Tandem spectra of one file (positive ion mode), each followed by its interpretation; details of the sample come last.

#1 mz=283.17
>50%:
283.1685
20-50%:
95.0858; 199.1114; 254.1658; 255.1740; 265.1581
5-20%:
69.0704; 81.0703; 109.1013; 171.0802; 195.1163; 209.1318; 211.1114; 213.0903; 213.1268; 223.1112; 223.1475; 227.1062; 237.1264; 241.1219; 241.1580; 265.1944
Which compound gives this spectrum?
By mass alone: 109.1013 C8H13+, 95.0858 C7H11+. Formula: undetermined. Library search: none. It comes off at 48.4 min.

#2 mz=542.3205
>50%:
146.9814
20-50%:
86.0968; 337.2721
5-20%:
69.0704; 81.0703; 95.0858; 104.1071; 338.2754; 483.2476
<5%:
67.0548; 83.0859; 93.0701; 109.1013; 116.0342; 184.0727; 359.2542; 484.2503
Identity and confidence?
By mass alone: 104.1071 C5H14NO+, 95.0858 C7H11+, 86.0968 C5H12N+. Formula: undetermined. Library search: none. It comes off at 48.3 min.

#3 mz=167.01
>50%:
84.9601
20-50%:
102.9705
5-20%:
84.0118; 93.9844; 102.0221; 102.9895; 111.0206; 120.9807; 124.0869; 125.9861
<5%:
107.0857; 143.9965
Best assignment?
Likely calcium adduct ion: CaC3H8N2O2Na+. Estimated probability 0.86. It comes off at 48.6 min.

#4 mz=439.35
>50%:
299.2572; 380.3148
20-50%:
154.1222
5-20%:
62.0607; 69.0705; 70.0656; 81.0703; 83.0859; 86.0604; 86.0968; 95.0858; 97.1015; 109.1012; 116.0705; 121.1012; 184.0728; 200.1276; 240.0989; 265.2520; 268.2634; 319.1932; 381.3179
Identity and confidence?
By mass alone: 154.1222 C9H16NO+, 116.0705 C5H10NO2+, 109.1012 C8H13+, 97.1015 C7H13+, 95.0858 C7H11+, 86.0604 C4H8NO+. Formula: undetermined. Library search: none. It comes off at 48.3 min.

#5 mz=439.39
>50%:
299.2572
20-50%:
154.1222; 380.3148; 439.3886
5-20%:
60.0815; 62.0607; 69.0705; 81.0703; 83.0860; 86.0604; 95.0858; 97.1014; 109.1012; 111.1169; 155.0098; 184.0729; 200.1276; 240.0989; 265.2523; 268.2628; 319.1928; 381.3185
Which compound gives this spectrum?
By mass alone: 154.1222 C9H16NO+, 111.1169 C8H15+, 109.1012 C8H13+, 97.1014 C7H13+, 95.0858 C7H11+, 86.0604 C4H8NO+. Formula: undetermined. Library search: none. It comes off at 48.3 min.

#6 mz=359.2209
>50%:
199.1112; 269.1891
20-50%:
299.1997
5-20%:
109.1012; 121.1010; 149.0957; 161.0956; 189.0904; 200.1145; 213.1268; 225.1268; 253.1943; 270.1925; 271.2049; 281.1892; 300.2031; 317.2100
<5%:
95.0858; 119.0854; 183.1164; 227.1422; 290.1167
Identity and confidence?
By mass alone: 149.0957 C10H13O+, 109.1012 C8H13+. Formula: undetermined. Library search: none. It comes off at 48.6 min.

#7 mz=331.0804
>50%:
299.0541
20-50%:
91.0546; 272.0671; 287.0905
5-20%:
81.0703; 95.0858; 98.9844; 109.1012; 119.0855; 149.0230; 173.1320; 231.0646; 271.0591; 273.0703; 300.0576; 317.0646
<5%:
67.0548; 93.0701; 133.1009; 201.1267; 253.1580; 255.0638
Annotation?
By mass alone: 119.0855 C9H11+, 109.1012 C8H13+, 95.0858 C7H11+, 91.0546 C7H7+. Formula: undetermined. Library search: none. It comes off at 48.6 min.

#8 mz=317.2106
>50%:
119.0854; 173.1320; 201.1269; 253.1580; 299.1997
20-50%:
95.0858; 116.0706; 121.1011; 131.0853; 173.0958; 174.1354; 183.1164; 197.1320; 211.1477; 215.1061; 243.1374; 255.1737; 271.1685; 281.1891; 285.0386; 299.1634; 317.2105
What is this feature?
By mass alone: 173.1320 C13H17+, 131.0853 C10H11+, 119.0854 C9H11+, 116.0706 C5H10NO2+, 95.0858 C7H11+. Formula: undetermined. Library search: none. It comes off at 48.6 min.

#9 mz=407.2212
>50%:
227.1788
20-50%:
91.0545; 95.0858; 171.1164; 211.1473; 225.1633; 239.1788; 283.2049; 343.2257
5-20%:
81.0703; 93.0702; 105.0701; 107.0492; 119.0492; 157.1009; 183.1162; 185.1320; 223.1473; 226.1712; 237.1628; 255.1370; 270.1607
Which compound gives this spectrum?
By mass alone: 171.1164 C13H15+, 157.1009 C12H13+, 107.0492 C7H7O+, 105.0701 C8H9+, 95.0858 C7H11+, 93.0702 C7H9+, 91.0545 C7H7+. Formula: undetermined. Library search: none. It comes off at 48.4 min.

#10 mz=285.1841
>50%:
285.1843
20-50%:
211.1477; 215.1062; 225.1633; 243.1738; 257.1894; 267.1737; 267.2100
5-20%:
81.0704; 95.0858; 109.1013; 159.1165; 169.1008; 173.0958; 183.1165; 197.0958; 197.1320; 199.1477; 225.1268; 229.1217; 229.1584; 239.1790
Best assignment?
By mass alone: 169.1008 C13H13+, 159.1165 C12H15+, 109.1013 C8H13+, 95.0858 C7H11+. Formula: undetermined. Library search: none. It comes off at 48.4 min.

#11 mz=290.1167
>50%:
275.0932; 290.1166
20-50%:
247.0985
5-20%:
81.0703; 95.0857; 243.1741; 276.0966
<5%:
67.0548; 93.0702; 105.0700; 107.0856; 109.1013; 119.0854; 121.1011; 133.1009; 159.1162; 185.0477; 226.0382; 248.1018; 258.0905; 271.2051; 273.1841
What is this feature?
By mass alone: 109.1013 C8H13+, 107.0856 C8H11+, 105.0700 C8H9+, 95.0857 C7H11+. Formula: undetermined. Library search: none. It comes off at 48.4 min.

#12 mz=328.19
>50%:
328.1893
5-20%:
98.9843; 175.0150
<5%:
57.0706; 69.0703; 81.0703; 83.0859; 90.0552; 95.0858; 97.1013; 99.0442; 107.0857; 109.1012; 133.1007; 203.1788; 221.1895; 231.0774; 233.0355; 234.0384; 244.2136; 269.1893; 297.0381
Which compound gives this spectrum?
By mass alone: 133.1007 C10H13+, 109.1012 C8H13+, 107.0857 C8H11+, 99.0442 C5H7O2+, 97.1013 C7H13+, 95.0858 C7H11+, 90.0552 C3H8NO2+. Formula: undetermined. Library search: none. It comes off at 48.6 min.

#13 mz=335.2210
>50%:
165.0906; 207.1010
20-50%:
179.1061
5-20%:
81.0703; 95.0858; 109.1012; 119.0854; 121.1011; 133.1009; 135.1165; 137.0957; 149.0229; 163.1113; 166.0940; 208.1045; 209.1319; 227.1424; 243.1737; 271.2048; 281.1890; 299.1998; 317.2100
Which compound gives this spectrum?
By mass alone: 163.1113 C11H15O+, 137.0957 C9H13O+, 135.1165 C10H15+, 133.1009 C10H13+, 119.0854 C9H11+, 109.1012 C8H13+, 95.0858 C7H11+. Formula: undetermined. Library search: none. It comes off at 48.7 min.

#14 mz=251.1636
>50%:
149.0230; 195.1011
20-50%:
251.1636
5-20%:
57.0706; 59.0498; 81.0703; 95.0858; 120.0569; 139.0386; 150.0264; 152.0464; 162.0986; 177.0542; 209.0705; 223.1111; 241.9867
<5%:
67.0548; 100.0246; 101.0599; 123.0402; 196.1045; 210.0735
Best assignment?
By mass alone: 139.0386 C7H7O3+, 95.0858 C7H11+. Formula: undetermined. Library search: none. It comes off at 48.4 min.

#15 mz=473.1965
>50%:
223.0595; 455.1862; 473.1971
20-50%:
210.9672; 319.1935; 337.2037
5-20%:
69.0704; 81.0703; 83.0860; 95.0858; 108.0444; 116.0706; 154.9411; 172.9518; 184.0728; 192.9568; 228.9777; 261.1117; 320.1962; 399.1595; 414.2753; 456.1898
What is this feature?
By mass alone: 116.0706 C5H10NO2+, 108.0444 C6H6NO+, 95.0858 C7H11+. Formula: undetermined. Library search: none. It comes off at 48.6 min.

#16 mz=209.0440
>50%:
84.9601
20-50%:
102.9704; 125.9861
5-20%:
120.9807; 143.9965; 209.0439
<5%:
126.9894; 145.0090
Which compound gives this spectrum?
Reads as inorganic or metal-containing ion. Estimated probability 0.80. It comes off at 48.5 min.

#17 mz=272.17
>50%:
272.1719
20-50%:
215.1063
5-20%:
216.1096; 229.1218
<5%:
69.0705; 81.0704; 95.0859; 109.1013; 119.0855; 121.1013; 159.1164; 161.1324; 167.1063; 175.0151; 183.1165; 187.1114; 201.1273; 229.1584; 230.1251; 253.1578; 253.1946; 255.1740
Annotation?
By mass alone: 109.1013 C8H13+, 95.0859 C7H11+. Formula: undetermined. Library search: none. It comes off at 48.6 min.

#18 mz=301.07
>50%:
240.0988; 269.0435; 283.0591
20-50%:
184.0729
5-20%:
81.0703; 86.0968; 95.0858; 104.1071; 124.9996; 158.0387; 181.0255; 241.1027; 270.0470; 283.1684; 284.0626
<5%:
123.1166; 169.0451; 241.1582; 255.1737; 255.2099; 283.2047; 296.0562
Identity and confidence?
By mass alone: 104.1071 C5H14NO+, 95.0858 C7H11+, 86.0968 C5H12N+. Formula: undetermined. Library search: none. It comes off at 48.5 min.

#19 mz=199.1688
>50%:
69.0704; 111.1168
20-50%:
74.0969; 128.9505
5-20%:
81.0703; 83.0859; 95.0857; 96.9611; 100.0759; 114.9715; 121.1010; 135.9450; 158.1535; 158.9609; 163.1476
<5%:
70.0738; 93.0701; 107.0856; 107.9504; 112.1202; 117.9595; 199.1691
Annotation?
By mass alone: 158.1535 C9H20NO+, 111.1168 C8H15+, 95.0857 C7H11+, 83.0859 C6H11+. Formula: undetermined. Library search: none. It comes off at 48.4 min.

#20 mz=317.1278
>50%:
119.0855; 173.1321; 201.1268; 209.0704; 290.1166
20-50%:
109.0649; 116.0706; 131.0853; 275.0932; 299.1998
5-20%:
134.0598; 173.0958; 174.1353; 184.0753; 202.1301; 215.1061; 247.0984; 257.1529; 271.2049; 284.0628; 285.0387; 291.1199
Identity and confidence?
Likely calcium adduct ion: CaC14H24NO3Na+. Estimated probability 0.63. It comes off at 48.3 min.

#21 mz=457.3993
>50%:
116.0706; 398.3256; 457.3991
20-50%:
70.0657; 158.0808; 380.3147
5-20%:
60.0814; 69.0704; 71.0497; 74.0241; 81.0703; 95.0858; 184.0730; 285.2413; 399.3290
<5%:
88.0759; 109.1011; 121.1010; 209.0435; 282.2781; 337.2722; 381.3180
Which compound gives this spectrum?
By mass alone: 158.0808 C7H12NO3+, 116.0706 C5H10NO2+, 109.1011 C8H13+, 95.0858 C7H11+, 88.0759 C4H10NO+. Formula: undetermined. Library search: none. It comes off at 48.3 min.

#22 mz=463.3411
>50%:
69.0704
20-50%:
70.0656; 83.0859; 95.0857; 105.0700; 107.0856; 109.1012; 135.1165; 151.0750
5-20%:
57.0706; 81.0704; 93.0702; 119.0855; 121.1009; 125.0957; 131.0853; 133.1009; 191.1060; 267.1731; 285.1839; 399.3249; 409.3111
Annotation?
By mass alone: 135.1165 C10H15+, 133.1009 C10H13+, 131.0853 C10H11+, 125.0957 C8H13O+, 119.0855 C9H11+, 109.1012 C8H13+, 107.0856 C8H11+, 105.0700 C8H9+, 95.0857 C7H11+, 93.0702 C7H9+. Formula: undetermined. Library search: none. It comes off at 48.4 min.

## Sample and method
Source: Aspergillus wentii
Instrument: Q Exactive
Dataset: FAC-MS A terreus
